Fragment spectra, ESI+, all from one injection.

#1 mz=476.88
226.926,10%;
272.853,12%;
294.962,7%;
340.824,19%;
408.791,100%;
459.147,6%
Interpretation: Likely inorganic or metal-containing ion. Retention 43.4 min.

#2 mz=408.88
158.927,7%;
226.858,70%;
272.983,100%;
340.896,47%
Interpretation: Likely inorganic or metal-containing ion. Retention 43.6 min.

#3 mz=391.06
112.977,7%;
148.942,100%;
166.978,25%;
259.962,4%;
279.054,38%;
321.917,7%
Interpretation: Likely inorganic or metal-containing ion. Retention 43.2 min.

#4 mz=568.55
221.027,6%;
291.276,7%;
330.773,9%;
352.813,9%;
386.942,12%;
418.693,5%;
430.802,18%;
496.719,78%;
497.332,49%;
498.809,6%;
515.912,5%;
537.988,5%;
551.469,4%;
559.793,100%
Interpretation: Likely inorganic or metal-containing ion. Retention 43.0 min.

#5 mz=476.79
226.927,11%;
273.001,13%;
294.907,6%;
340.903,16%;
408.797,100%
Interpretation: Likely inorganic or metal-containing ion. Retention 43.3 min.

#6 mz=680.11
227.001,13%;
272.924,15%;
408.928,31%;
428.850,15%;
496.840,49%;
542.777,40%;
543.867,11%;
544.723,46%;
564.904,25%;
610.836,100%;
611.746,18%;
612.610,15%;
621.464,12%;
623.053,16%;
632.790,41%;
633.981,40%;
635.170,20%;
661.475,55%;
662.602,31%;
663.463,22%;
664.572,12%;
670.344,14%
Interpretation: Likely inorganic or metal-containing ion. Retention 43.1 min.

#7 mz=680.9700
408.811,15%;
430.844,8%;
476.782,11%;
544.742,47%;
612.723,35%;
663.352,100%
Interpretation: Likely inorganic or metal-containing ion. Retention 43.2 min.

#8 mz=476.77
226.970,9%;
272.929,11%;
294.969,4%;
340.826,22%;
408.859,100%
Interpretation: Likely inorganic or metal-containing ion. Retention 43.2 min.

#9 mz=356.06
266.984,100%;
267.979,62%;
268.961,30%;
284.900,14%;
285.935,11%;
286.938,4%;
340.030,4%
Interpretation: Likely inorganic or metal-containing ion. Retention 42.3 min.

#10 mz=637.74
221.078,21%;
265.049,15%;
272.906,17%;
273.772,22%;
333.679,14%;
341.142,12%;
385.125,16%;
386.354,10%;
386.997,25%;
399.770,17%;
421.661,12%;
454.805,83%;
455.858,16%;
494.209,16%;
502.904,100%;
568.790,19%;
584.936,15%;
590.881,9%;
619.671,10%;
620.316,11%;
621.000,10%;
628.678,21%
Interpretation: Likely inorganic or metal-containing ion. Retention 43.6 min.

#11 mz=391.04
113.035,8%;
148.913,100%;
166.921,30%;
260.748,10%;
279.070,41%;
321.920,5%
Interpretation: Likely inorganic or metal-containing ion. Retention 43.0 min.

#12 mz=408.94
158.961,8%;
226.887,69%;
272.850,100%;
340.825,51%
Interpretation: Likely inorganic or metal-containing ion. Retention 43.3 min.

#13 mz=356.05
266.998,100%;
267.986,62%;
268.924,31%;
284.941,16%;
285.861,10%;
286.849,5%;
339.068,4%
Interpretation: Likely inorganic or metal-containing ion. Retention 42.6 min.

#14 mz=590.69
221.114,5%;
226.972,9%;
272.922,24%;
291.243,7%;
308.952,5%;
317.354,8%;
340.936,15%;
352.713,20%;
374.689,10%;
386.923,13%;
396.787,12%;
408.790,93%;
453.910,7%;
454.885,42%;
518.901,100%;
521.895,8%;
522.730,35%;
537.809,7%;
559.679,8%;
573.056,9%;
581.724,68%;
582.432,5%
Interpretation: Likely inorganic or metal-containing ion. Retention 43.5 min.

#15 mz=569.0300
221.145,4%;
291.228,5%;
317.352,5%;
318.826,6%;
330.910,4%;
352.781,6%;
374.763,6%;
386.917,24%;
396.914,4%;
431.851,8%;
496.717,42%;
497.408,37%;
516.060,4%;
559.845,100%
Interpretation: Likely inorganic or metal-containing ion. Retention 43.2 min.

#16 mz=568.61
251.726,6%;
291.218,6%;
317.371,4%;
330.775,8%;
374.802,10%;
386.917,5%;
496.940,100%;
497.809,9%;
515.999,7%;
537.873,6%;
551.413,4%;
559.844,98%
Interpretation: Likely inorganic or metal-containing ion. Retention 42.9 min.

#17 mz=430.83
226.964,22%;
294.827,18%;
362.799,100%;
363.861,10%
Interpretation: Likely inorganic or metal-containing ion. Retention 43.4 min.

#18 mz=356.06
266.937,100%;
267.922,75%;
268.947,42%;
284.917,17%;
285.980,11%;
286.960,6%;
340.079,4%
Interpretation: Likely inorganic or metal-containing ion. Retention 43.6 min.

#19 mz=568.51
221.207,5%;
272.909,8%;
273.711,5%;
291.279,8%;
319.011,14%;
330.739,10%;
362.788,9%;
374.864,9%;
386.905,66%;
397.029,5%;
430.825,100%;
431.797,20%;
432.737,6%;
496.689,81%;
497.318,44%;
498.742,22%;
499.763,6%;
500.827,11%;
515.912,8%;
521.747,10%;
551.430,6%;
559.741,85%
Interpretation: Likely inorganic or metal-containing ion. Retention 43.4 min.

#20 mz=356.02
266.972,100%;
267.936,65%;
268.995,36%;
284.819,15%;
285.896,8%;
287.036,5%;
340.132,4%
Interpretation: Likely inorganic or metal-containing ion. Retention 43.5 min.

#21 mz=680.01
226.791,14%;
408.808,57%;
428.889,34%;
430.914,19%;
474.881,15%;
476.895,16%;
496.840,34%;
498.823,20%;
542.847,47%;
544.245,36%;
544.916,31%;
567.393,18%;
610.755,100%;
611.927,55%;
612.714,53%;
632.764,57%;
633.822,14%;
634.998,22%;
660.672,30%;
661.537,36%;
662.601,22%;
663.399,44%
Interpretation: Likely inorganic or metal-containing ion. Retention 43.3 min.

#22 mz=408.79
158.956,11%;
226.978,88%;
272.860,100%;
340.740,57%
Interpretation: Likely inorganic or metal-containing ion. Retention 43.4 min.

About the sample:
Source given for the study: Uncultured marine microbial community
Mass spectrometer: LTQ
Study design: Intact polar lipids were extracted from marine particulate organic matter collected in the water column of a Pacific Ocean trench region. Runs are labelled by sampling depth and ionization mode.
Extract: intact polar lipids
Setting: water column depth 140 m
Method: positive ionization, LTQ
Material: marine particulate organic matter
Title: Intact Polar Lipids from Marine Particulate Org Surface
MassIVE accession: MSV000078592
